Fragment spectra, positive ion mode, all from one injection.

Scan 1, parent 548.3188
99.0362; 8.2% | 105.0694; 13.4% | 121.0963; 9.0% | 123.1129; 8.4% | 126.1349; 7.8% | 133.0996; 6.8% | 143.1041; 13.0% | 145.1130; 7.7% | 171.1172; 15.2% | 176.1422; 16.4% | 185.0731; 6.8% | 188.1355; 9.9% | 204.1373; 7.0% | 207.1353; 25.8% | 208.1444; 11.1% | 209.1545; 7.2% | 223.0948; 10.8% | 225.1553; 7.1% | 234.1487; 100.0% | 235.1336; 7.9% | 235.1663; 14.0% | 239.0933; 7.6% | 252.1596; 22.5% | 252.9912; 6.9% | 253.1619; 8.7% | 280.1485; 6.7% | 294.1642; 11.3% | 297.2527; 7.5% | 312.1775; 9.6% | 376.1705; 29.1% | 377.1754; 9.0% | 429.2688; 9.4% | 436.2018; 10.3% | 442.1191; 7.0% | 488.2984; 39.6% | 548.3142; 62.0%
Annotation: Losses from the precursor: C2H4O2 to 488.2984. By mass alone: 171.1172 C13H15+, 121.0963 C4H13N2O2+, 105.0694 C8H9+. It comes off at 415 s.

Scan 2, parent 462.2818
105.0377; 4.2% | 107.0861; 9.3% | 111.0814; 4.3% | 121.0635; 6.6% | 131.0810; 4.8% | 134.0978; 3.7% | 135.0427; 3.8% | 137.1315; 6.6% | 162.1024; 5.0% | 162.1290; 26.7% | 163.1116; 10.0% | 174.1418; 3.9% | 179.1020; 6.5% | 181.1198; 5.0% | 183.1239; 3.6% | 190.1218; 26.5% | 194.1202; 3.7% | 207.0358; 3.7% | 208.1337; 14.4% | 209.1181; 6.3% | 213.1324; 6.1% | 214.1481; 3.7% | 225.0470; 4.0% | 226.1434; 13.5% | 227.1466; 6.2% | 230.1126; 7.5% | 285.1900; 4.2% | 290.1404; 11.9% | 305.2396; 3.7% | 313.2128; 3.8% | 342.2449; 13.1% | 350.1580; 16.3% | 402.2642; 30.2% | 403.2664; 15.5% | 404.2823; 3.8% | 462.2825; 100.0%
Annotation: Tentative composition C24H41NNaO6+. Confidence 0.57. It comes off at 416 s.
Peaks: m/z 107.0861 C8H11+; m/z 137.1315 C10H17+; m/z 163.1116 C11H15O+; m/z 181.1198 C9H18NaO2+; m/z 190.1218 C12H16NO+; m/z 208.1337 C12H18NO2+; m/z 209.1181 C12H17O3+; m/z 226.1434 C12H20NO3+; m/z 313.2128 C19H30NaO2+; m/z 350.1580 C16H25NNaO6+; m/z 402.2642 C24H36NO4+ (loss of H5NaO2); m/z 462.2825 C24H41NNaO6+ (precursor)

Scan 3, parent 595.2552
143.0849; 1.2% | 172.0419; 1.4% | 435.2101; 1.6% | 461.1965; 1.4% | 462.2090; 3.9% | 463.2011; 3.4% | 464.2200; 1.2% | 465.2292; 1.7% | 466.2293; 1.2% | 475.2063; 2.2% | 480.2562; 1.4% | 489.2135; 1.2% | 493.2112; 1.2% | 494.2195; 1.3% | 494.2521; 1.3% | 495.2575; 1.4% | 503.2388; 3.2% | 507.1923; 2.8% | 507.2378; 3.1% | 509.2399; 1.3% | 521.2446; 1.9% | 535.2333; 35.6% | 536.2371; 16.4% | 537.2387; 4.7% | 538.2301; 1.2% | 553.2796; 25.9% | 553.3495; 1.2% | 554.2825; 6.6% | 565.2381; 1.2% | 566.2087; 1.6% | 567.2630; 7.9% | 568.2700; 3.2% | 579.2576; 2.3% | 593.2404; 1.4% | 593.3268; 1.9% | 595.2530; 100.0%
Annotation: Likely formula C34H34N4O6 ([M+H]+, ion C34H35N4O6+). It comes off at 417 s.

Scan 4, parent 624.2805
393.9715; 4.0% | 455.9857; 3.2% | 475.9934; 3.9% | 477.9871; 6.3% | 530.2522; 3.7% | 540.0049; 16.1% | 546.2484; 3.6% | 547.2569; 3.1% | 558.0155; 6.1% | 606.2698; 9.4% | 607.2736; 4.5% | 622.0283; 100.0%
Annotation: Tentative composition C35H38N5O6+. This ion alone may not settle the call. Some main peaks are unassigned, so the spectrum may be mixed. It comes off at 420 s.

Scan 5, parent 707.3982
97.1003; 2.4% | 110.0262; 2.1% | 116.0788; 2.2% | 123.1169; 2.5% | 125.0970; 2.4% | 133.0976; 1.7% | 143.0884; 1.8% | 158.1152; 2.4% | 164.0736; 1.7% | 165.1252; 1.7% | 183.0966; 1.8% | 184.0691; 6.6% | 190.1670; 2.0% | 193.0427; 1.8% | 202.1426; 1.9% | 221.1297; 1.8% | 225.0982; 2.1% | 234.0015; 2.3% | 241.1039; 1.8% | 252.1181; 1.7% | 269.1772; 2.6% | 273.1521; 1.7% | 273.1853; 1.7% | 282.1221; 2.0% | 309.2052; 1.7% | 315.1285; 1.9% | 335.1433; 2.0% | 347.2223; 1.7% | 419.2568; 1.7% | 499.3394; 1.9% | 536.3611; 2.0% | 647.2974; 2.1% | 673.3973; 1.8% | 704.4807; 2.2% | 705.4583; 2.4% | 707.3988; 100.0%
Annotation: By mass alone: 123.1169 C9H15+, 97.1003 C7H13+. It comes off at 428 s.

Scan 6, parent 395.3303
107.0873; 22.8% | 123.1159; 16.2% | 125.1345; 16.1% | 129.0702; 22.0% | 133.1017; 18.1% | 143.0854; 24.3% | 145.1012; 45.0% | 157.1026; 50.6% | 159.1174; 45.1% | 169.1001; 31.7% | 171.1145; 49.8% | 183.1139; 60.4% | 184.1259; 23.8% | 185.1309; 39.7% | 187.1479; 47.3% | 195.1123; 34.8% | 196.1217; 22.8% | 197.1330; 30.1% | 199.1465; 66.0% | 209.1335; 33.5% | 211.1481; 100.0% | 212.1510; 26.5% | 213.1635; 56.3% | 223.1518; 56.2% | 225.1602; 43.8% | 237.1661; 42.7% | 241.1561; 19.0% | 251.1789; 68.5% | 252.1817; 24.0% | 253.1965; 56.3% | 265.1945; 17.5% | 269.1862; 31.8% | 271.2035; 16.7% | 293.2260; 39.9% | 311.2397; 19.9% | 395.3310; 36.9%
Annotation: The ion is C28H43O+. This ion alone may not settle the call. It comes off at 429 s.

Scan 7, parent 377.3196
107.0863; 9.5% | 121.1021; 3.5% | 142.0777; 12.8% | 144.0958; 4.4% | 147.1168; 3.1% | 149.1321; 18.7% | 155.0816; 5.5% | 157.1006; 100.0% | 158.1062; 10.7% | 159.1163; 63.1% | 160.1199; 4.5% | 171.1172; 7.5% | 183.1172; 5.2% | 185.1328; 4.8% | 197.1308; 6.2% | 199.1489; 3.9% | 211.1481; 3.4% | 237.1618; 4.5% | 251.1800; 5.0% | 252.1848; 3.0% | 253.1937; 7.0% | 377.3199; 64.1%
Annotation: Tentative composition C28H41+. Confidence 0.75. It comes off at 430 s.
Peaks: m/z 107.0863 C8H11+; m/z 142.0777 C11H10+•; m/z 149.1321 C11H17+; m/z 157.1006 C12H13+; m/z 159.1163 C12H15+; m/z 171.1172 C13H15+; m/z 183.1172 C14H15+; m/z 185.1328 C14H17+; m/z 251.1800 C19H23+; m/z 253.1937 C19H25+; m/z 377.3199 C28H41+ (precursor)

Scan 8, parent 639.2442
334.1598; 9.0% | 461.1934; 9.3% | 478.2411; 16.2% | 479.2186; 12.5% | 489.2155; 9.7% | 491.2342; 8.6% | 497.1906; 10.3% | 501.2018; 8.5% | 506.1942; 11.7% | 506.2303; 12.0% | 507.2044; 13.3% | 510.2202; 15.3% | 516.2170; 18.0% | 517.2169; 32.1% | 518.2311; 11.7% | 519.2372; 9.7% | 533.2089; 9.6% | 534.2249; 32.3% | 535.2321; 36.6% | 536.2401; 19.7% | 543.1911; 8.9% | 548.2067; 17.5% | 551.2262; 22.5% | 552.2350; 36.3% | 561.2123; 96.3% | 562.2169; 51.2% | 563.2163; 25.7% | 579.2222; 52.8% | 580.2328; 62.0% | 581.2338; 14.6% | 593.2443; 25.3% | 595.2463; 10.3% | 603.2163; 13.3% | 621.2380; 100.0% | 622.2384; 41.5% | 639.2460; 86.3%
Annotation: Likely formula C35H34N4O8 ([M+H]+, ion C35H35N4O8+). It comes off at 432 s.

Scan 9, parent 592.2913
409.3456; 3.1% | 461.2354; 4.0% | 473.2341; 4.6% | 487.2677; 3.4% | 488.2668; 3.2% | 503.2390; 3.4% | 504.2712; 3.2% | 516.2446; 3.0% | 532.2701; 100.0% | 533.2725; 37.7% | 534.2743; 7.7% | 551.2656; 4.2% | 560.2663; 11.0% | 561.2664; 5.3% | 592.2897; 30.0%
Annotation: Likely formula C35H37N5O4 ([M+H]+, ion C35H38N5O4+). Confidence 0.73. It comes off at 433 s.
Peaks: m/z 473.2341 C31H29N4O+; m/z 532.2701 C33H34N5O2+ (loss of C2H4O2); m/z 551.2656 C33H35N4O4+ (loss of C2H3N); m/z 560.2663 C34H34N5O3+ (loss of CH4O); m/z 592.2897 C35H38N5O4+ (precursor)

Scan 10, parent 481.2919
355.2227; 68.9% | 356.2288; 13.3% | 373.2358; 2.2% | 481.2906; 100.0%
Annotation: Likely formula C28H42O5 ([M+Na]+, ion C28H42NaO5+). A better scan would help confirm this. Confidence 0.74. It comes off at 437 s.
Peaks: m/z 355.2227 C21H32NaO3+; m/z 481.2906 C28H42NaO5+ (precursor)
Possible structures for C28H42O5 [M+Na]+ (probability): 0.29 Chaxine B, CC(C)C(C)C=CC(C)C1CCC2C(=CC(=O)OC3(C)CCC(O)CC3=O)C(=O)CCC21C; 0.71 not listed

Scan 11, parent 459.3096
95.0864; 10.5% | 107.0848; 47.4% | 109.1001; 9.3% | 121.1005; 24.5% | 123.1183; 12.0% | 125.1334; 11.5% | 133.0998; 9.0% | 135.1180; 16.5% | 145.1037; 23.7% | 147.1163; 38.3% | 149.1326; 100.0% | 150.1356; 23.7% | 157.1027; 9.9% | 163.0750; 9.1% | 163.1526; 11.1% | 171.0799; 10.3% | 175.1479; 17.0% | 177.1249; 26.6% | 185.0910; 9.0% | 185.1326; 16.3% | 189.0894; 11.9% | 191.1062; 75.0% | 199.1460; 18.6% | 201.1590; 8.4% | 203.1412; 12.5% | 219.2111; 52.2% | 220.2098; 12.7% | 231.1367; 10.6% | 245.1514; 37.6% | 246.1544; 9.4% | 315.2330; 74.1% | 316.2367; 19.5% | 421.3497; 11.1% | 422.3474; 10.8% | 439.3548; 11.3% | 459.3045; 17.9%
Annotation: Likely formula C28H42O5 ([M+H]+, ion C28H43O5+). Confidence 0.82. It comes off at 437 s.
Peaks: m/z 95.0864 C7H11+; m/z 107.0848 C8H11+; m/z 121.1005 C9H13+; m/z 125.1334 C9H17+; m/z 147.1163 C11H15+; m/z 149.1326 C11H17+; m/z 163.0750 C10H11O2+; m/z 171.0799 C12H11O+; m/z 175.1479 C13H19+; m/z 185.1326 C14H17+; m/z 191.1062 C12H15O2+; m/z 219.2111 C16H27+; m/z 231.1367 C15H19O2+; m/z 315.2330 C21H31O2+
Possible structures for C28H42O5 [M+H]+ (probability): 0.19 Chaxine B, CC(C)C(C)C=CC(C)C1CCC2C(=CC(=O)OC3(C)CCC(O)CC3=O)C(=O)CCC21C; 0.81 not listed

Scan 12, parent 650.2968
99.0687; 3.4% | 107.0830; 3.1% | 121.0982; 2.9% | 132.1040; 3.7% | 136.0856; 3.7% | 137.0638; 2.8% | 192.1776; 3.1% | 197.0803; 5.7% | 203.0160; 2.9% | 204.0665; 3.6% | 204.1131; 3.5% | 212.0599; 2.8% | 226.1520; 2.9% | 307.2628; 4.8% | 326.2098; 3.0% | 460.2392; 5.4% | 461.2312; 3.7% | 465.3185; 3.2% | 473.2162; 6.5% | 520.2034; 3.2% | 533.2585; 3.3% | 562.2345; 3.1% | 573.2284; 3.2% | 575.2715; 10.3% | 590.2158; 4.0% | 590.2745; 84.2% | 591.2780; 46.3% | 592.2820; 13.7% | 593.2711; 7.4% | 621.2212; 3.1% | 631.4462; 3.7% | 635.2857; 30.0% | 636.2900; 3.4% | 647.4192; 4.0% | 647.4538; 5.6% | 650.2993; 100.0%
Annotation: Tentative composition C37H40N5O6+. A better scan would help confirm this. Confidence 0.78. It comes off at 440 s.
Peaks: m/z 197.0803 C10H13O4+; m/z 204.1131 C11H14N3O+; m/z 460.2392 C31H30N3O+; m/z 473.2162 C27H29N4O4+; m/z 575.2715 C31H37N5O6+•; m/z 590.2745 C35H36N5O4+ (loss of C2H4O2); m/z 650.2993 C37H40N5O6+ (precursor)

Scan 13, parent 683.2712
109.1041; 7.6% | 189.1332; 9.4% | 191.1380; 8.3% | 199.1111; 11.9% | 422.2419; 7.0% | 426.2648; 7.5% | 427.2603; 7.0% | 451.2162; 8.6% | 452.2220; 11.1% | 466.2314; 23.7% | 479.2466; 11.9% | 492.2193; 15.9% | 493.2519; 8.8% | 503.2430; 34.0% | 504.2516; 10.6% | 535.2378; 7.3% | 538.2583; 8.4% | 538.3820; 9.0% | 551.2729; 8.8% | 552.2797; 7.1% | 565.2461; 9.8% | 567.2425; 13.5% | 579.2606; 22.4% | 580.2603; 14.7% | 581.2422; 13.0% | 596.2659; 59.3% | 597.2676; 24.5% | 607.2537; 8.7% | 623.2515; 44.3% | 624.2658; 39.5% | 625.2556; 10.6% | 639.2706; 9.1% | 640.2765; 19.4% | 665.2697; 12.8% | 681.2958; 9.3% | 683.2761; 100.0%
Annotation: Losses from the precursor: C2H4O2 to 623.2515. It comes off at 441 s.

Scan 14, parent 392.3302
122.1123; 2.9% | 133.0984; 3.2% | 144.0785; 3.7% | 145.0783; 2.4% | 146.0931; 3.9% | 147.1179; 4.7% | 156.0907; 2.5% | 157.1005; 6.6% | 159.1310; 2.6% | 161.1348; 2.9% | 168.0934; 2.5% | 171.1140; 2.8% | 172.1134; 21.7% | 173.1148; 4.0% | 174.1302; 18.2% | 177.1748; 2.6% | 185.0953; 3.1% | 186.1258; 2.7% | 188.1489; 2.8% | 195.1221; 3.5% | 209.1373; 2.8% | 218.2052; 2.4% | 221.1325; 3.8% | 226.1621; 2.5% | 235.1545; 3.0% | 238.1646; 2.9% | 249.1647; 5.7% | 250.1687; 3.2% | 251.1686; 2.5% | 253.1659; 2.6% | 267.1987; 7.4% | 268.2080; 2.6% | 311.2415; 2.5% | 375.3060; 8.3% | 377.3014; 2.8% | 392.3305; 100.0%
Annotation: Tentative composition C28H42N+. A better scan would help confirm this. It comes off at 442 s.

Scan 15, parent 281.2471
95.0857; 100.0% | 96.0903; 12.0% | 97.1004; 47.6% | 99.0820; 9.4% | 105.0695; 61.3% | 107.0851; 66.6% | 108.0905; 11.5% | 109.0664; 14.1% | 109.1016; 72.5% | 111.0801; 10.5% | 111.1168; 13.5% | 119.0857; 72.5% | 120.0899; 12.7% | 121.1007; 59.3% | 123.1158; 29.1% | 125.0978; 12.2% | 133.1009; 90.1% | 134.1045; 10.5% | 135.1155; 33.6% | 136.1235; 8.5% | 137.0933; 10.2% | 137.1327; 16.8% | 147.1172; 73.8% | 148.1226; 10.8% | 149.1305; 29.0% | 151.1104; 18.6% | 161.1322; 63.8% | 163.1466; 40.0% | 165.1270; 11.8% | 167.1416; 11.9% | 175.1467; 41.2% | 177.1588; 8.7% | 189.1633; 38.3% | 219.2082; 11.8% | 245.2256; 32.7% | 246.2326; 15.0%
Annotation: The ion is C18H33O2+. Likely class: Fatty Acyls. A better scan would help confirm this. Confidence 0.98. It comes off at 443 s.
Peaks: m/z 95.0857 C7H11+; m/z 97.1004 C7H13+; m/z 105.0695 C8H9+; m/z 107.0851 C8H11+; m/z 109.1016 C8H13+; m/z 111.0801 C7H11O+; m/z 111.1168 C8H15+; m/z 119.0857 C9H11+; m/z 121.1007 C9H13+; m/z 123.1158 C9H15+; m/z 133.1009 C10H13+; m/z 137.1327 C10H17+; m/z 147.1172 C11H15+; m/z 165.1270 C11H17O+; m/z 245.2256 C18H29+ (loss of 2 H2O)

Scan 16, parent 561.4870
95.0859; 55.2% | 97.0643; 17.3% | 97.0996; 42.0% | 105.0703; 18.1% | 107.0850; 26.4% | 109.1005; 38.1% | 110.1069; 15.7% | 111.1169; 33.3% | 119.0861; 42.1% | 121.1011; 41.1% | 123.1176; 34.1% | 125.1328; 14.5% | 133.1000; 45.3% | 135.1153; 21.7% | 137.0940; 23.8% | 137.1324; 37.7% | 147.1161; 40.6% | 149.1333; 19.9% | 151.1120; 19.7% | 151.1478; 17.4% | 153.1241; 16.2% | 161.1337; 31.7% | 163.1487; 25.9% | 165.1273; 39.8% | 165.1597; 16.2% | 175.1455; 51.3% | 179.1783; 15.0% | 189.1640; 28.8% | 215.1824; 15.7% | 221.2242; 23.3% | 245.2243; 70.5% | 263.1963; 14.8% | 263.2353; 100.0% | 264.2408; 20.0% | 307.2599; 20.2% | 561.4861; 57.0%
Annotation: The ion is C36H65O4+. It comes off at 443 s.

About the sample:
Organism: Atta texana
Instrument: maXis
Extract: dichloromethane-methanol (2:1)
Setting: fungus garden layer B
Method: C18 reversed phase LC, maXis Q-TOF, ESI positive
Material: fungus garden
Title: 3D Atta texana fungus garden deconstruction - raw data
